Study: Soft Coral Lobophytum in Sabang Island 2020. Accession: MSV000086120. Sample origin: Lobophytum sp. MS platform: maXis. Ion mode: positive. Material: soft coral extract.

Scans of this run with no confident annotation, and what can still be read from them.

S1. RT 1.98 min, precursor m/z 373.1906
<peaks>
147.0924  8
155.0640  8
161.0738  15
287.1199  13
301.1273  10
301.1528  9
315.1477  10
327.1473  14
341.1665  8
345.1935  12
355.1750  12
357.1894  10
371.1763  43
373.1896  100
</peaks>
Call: Mass differences fit C2H6O to 327.1473.

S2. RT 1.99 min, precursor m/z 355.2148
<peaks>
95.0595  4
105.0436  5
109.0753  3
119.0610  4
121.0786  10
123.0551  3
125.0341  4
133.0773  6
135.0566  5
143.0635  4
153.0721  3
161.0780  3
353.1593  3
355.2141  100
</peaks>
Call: Fragments with one fitting formula: 125.0341 C5H5N2O2+, 123.0551 C6H7N2O+.

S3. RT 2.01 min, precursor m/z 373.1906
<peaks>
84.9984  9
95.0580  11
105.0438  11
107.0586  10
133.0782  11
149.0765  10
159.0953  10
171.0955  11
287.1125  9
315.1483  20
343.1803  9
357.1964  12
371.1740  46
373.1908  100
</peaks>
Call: Mass differences fit CH2O to 343.1803. Tentative formulas, best first: C15H35O6P2+, score 0.40.

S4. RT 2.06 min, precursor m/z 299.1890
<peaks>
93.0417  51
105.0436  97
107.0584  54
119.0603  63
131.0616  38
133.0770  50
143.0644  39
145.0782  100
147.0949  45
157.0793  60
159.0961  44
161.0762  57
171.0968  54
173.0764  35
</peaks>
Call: Not annotated.

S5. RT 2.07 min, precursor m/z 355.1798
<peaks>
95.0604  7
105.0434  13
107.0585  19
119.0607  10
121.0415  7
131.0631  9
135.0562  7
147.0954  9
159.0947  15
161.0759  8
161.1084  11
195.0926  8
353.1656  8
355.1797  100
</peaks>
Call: Fragments with one fitting formula: 119.0607 C7H7N2+, 95.0604 C5H7N2+.

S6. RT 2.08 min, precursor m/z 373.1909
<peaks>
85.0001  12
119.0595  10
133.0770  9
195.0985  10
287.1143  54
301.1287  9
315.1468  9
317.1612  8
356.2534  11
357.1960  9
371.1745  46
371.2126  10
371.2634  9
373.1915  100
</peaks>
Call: No annotation.

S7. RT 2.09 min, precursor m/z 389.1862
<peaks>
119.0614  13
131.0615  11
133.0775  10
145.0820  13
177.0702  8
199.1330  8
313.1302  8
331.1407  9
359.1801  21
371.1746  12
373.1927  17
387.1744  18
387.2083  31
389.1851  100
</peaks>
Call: Mass differences fit H2O to 371.1746.

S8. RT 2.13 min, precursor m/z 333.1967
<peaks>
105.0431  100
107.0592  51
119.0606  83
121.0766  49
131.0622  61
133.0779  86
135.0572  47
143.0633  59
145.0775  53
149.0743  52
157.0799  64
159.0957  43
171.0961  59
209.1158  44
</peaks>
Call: Fragments with one fitting formula: 119.0606 C7H7N2+.

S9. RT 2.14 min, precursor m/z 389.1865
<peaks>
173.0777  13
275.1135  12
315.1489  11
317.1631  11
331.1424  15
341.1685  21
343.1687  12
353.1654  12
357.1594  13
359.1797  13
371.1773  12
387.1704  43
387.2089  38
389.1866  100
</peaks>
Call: Mass differences fit CH4O to 357.1594, 2 H2O to 353.1654.

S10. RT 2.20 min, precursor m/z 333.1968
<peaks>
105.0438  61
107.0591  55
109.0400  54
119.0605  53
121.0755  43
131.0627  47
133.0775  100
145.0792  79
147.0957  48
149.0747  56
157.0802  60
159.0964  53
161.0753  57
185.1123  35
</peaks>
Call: Fragments with one fitting formula: 119.0605 C7H7N2+, 109.0400 C5H5N2O+.

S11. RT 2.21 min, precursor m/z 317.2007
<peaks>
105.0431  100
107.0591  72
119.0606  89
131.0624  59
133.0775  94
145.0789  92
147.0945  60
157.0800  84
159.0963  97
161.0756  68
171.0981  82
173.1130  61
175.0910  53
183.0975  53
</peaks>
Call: Fragments with one fitting formula: 119.0606 C7H7N2+.

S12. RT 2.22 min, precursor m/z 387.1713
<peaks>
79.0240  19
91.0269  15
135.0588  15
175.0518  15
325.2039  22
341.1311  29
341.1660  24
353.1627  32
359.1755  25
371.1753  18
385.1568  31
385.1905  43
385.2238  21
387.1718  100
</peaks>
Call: Mass differences fit CO to 359.1755, CH2O2 to 341.1660.

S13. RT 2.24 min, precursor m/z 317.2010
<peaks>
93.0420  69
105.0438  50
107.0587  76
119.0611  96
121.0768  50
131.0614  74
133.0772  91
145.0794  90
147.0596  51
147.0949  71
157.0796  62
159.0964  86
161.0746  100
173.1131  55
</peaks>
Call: Unassigned.

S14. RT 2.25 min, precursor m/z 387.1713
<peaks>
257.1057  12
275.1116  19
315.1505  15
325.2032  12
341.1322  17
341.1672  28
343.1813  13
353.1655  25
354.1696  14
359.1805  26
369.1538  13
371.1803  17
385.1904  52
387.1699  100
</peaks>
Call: Mass differences fit CO2 to 343.1813.

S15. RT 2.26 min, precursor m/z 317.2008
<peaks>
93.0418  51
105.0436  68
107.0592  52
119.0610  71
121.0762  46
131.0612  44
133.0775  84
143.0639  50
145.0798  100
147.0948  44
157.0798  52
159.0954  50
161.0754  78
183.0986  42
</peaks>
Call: No confident match or formula.

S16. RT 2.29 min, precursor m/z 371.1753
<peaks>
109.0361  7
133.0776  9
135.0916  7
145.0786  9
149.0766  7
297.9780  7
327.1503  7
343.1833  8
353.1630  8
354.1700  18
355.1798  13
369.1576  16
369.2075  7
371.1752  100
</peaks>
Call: Mass differences fit H2O to 353.1630. Fragments with one fitting formula: 135.0916 C8H11N2+.

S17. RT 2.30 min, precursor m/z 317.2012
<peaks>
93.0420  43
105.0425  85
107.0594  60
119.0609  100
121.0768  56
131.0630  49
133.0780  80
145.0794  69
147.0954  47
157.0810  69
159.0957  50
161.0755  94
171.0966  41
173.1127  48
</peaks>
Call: Fragments with one fitting formula: 119.0609 C7H7N2+.

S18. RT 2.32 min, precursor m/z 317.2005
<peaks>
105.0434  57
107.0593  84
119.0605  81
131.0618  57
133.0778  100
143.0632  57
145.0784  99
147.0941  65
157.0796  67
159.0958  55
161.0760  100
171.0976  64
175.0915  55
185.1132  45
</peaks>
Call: Fragments with one fitting formula: 119.0605 C7H7N2+.

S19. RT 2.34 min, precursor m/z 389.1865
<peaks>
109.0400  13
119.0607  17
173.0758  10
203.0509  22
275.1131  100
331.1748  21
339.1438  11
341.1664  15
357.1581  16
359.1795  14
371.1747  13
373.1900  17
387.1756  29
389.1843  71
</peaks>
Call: Mass differences fit H2O to 371.1747. Fragments with one fitting formula: 119.0607 C7H7N2+, 109.0400 C5H5N2O+.

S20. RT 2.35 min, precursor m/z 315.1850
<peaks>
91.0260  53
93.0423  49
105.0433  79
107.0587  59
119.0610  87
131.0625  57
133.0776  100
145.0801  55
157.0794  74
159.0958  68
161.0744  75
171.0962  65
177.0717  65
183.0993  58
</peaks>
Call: Unknown.

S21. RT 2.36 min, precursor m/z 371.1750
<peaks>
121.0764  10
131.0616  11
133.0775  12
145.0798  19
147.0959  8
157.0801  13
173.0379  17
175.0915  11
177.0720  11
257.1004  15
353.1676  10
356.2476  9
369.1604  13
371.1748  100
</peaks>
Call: No confident match or formula.

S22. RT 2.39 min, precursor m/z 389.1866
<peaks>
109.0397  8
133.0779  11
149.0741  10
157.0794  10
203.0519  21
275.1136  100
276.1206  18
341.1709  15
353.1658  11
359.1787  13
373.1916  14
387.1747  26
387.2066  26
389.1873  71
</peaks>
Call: Mass differences fit 2 H2O to 353.1658. Fragments with one fitting formula: 109.0397 C5H5N2O+.

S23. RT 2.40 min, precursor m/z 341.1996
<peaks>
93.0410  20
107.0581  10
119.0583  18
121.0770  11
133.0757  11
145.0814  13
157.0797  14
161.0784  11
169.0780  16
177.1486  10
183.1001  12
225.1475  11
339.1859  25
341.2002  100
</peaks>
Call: Not annotated.

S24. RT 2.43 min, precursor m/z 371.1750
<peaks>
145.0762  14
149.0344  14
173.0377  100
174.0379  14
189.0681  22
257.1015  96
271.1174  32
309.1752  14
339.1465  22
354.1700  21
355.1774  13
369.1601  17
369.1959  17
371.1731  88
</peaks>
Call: Unassigned.

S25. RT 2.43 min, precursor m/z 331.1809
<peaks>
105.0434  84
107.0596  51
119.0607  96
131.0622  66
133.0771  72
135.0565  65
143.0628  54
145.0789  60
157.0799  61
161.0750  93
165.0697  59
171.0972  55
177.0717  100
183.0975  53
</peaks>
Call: Fragments with one fitting formula: 119.0607 C7H7N2+.

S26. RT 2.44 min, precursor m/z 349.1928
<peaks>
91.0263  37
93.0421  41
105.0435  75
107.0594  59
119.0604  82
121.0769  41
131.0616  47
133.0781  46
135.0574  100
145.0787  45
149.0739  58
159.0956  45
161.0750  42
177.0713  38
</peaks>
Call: Fragments with one fitting formula: 119.0604 C7H7N2+.

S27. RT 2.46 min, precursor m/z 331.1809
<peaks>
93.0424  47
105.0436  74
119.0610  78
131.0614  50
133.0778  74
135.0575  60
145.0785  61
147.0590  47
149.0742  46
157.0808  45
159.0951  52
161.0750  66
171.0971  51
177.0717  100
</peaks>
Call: No annotation.

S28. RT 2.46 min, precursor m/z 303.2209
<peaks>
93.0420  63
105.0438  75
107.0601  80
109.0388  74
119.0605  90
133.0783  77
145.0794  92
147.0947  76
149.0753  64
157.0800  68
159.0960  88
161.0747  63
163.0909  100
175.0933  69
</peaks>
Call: Not annotated.

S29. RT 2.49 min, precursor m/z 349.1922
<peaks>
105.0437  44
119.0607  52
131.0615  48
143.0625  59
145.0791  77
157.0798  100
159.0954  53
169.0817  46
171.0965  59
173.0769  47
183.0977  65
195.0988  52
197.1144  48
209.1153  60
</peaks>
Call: Fragments with one fitting formula: 119.0607 C7H7N2+.
